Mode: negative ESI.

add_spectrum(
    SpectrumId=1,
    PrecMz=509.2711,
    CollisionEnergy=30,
    data=[(89.024, 0.04, "C3H5O3-"), (161.044, 0.10, "C6H9O5-"), (179.056, 0.04, "C6H11O6-"), (229.196, 0.30, "C17H25-"), (253.091, 1.00, "C9H17O8-"), (273.184, 0.47, "C18H25O2-"), (387.247, 0.04)]
)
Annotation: Likely the lipid MGMG 18:5 (C27H42O9, [M-H]-). It comes off at 95 s.

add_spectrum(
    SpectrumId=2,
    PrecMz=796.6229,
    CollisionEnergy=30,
    data=[(616.563, 0.05, "C40H74NO3-"), (634.569, 0.02), (668.821, 0.01), (736.526, 0.01), (796.629, 1.00, "C46H86NO9- precursor")]
)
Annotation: Likely formula C46H87NO9 ([M-H]-, ion C46H86NO9-). It comes off at 97 s.

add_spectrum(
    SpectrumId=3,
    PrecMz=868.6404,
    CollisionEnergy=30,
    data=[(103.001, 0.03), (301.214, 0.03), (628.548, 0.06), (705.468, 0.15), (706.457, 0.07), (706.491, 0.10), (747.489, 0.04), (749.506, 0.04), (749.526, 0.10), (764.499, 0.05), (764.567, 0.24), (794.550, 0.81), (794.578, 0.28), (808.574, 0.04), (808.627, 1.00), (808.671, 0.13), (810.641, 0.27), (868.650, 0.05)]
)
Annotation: Tentative composition C49H91NO9P-. It comes off at 97 s.

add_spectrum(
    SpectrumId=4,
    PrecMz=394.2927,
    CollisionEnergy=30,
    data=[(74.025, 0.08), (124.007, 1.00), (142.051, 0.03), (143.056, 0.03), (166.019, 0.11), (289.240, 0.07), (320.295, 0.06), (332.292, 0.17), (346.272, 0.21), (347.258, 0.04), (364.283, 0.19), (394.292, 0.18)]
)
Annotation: Tentative composition C23H40NO4-. A better scan would help confirm this. The spectrum may be mixed. It comes off at 98 s.

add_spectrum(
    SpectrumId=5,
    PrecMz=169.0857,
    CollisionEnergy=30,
    data=[(41.004, 0.98, "C2HO-"), (79.961, 0.68), (95.050, 0.87, "C6H7O- (loss of C3H6O2)"), (96.962, 0.37), (97.036, 1.00), (97.065, 0.25, "C6H9O- (loss of C3H4O2)")]
)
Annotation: Tentative composition C9H13O3-. It comes off at 99 s.

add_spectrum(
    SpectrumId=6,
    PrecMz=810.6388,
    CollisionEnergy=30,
    data=[(179.055, 0.01, "C6H11O6-"), (630.581, 0.03, "C41H76NO3-"), (648.582, 0.01, "C37H78NO7-"), (750.518, 0.01), (750.543, 0.01), (810.642, 1.00, "C47H88NO9- precursor")]
)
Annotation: Likely formula C47H89NO9 ([M-H]-, ion C47H88NO9-). Class: Sphingolipids. A better scan would help confirm this. It comes off at 97 s.

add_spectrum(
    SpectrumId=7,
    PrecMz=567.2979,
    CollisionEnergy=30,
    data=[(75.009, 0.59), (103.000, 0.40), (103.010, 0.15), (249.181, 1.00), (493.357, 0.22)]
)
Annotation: Tentative composition C26H48O11P-. This ion alone may not settle the call. Much of the strong signal is not assigned to this ion. It comes off at 98 s.

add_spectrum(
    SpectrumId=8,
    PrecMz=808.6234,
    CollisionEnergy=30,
    data=[(61.989, 0.02), (89.023, 0.01, "C3H5O3-"), (119.038, 0.03), (275.207, 0.02), (628.569, 0.03, "C41H74NO3-"), (628.593, 0.03), (646.572, 0.05, "C41H76NO4-"), (734.540, 0.06), (751.500, 0.03), (751.539, 0.03), (756.571, 0.03, "C46H78NO7- (loss of CH8O2)"), (808.626, 1.00, "C47H86NO9- precursor")]
)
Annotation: Tentative composition C47H86NO9-. It comes off at 94 s.

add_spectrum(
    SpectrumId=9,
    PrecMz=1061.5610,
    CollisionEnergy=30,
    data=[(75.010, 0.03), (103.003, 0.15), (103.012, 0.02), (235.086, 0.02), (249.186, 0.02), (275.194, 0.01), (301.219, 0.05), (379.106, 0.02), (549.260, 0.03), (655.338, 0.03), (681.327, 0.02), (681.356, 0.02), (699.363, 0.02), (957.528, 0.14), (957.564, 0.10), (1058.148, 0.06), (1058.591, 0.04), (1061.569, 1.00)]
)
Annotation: Small ions: 103.003 C3H3O4-, 75.010 C2H3O3-. It comes off at 95 s.

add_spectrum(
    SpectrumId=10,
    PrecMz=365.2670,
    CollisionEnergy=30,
    data=[(347.258, 1.00, "C22H35O3- (loss of H2O)"), (365.265, 0.15, "C22H37O4- precursor")]
)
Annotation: Likely formula C22H38O4 ([M-H]-, ion C22H37O4-). Class: Fatty Acyls. A better scan would help confirm this. It comes off at 95 s.

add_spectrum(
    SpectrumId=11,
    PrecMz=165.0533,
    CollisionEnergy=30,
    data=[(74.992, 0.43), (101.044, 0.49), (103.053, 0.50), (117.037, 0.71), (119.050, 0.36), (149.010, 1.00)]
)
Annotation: Composition C9H9O3-; not identified further. A better scan would help confirm this. Much of the strong signal is not assigned to this ion. It comes off at 99 s.

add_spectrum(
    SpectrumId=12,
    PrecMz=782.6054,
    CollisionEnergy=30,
    data=[(119.038, 0.01), (143.035, 0.01, "C6H7O4-"), (179.057, 0.01, "C6H11O6-"), (331.268, 0.01), (602.527, 0.01, "C42H68NO-"), (602.552, 0.03, "C39H72NO3-"), (782.613, 1.00, "C45H84NO9- precursor")]
)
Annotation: Likely the lipid HexCer 39:2;O3 (C45H85NO9, [M-H]-). It comes off at 98 s.

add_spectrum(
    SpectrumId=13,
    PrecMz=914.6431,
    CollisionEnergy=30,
    data=[(75.013, 0.04), (103.003, 0.19, "C3H3O4-"), (722.514, 0.10), (723.518, 0.06, "C38H76O10P-"), (725.508, 0.16, "C41H74O8P-"), (751.501, 0.06), (780.582, 0.10), (796.639, 0.04), (810.626, 0.53), (810.649, 0.91), (862.558, 0.11), (862.639, 0.09), (864.581, 0.04), (914.645, 1.00, "C50H93NO11P- precursor")]
)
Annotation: Tentative composition C50H93NO11P-. This ion alone may not settle the call. It comes off at 96 s.

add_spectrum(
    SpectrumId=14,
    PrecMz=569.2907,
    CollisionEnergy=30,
    data=[(229.195, 0.19, "C17H25-"), (253.091, 1.00, "C9H17O8-"), (273.183, 0.55, "C18H25O2-")]
)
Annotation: Tentatively the lipid MGMG 18:5 (C27H42O9, [M+CH3COO]-). It comes off at 96 s.

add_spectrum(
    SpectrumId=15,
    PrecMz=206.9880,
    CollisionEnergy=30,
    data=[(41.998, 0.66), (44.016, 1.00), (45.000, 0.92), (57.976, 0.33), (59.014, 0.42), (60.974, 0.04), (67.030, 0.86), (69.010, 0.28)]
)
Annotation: Ranked ion formulas (unconfirmed): C5H7N2O3S2-, score 0.75. The first would be C5H8N2O3S2 as [M-H]-. Assuming C5H7N2O3S2-: fragments: 69.010 C2HN2O-, 67.030 C3H3N2-, 60.974 CHOS-, 59.014 C2H3O2-, 57.976 CNS-, 45.000 CHO2-, 44.016 CH2NO-, 41.998 CNO-. It comes off at 97 s.

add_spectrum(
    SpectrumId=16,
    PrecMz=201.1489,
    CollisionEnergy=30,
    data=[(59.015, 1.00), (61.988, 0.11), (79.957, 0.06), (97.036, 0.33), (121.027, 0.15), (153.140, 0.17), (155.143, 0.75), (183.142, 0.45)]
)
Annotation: Losses from the precursor: CH2O2 to 155.143. Small ions: 153.140 C9H17N2-, 59.015 C2H3O2-. It comes off at 98 s.

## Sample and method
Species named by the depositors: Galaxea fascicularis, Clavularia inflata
Mass spectrometer: ABI Sciex 6600 TripleTOF
Preparation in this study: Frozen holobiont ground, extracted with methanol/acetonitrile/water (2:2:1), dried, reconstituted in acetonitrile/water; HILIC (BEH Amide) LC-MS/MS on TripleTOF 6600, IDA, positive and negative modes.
Method: HILIC, negative mode
Treatment: control (27 °C)
Time: 72 h
Material: whole coral holobiont
Run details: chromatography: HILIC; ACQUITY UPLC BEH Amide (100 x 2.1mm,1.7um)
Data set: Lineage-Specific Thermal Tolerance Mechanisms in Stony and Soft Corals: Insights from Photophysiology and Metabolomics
